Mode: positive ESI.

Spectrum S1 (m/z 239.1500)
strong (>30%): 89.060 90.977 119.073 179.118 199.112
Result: Ion formula probably C10H23O6+. A better scan would help confirm this. It comes off at 351 s.

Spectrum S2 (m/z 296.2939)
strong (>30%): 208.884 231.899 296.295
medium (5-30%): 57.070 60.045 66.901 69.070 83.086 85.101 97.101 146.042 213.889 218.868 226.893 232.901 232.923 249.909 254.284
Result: Precursor loses C2H2O to 254.284. It comes off at 363 s.

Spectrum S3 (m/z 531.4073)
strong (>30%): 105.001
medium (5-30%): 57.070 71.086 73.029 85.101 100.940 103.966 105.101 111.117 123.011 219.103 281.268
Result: Likely CCCCCCCCCCCCOC(=O)CCSCCC(=O)OCCCCCCC(O)CCCCC or a close isomer (C30H58O5S, [M+H]+). Class: Carboxylic acids and derivatives. Estimated probability 0.83. It comes off at 200 s.
Chance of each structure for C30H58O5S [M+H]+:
- 0.30 Didodecyl 3,3'-sulphinylbispropionate, CCCCCCCCCCCCOC(=O)CC[S+]([O-])CCC(=O)OCCCCCCCCCCCC
- 0.05 CCCCCCCCCCCCOC(=O)CCSCCC(=O)OCCCCCCC(O)CCCCC
- 0.04 CCCCCCCCCCCCOC(=O)CCSCC(O)C(=O)OCCCCCCCCCCCC
- 0.03 CC(C)CCCCCCCCCOC(=O)CC[S+]([O-])CCC(=O)OCCCCCCCCCC(C)C (in silico)
- 0.03 CCCCCCCCCCCCOC(=O)CCSCCC(=O)OCCCCCCCCCCCCO (in silico)
- 0.55 none of these
Peak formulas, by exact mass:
- 123.011: C3H7O3S+
- 111.117: C8H15+
- 105.001: C3H5O2S+
- 85.101: C6H13+
- 73.029: C3H5O2+
- 71.086: C5H11+
- 57.070: C4H9+

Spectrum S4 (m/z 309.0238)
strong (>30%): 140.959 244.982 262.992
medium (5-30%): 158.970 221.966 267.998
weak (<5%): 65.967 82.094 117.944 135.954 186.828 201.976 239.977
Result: Reads as inorganic or metal-containing ion. Estimated probability 0.80. It comes off at 321 s.

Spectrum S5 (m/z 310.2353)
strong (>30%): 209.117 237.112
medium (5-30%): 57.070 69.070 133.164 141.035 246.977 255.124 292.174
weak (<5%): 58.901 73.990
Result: Composition C16H33NNaO3+; not identified further. This ion alone may not settle the call. Much of the strong signal is not assigned to this ion. It comes off at 622 s.

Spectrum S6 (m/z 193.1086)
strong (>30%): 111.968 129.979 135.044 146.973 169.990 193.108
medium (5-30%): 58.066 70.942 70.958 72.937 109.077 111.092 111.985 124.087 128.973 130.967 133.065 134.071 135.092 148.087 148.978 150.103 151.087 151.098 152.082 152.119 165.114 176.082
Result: Ion formula probably C9H13N4O+. This ion alone may not settle the call. It comes off at 355 s.

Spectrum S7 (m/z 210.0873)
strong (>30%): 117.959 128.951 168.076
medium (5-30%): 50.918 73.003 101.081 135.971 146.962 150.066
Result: C9H12N3O3+; most likely C9H11N3O3 as [M+H]+. No structure assigned. Much of the strong signal is not assigned to this ion. It comes off at 290 s.

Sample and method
MS platform: Q Exactive
Run type: blank
Method: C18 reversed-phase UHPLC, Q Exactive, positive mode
Title: SEED - Rat Cecum
Tags: SEED, CMI, rat, cecum
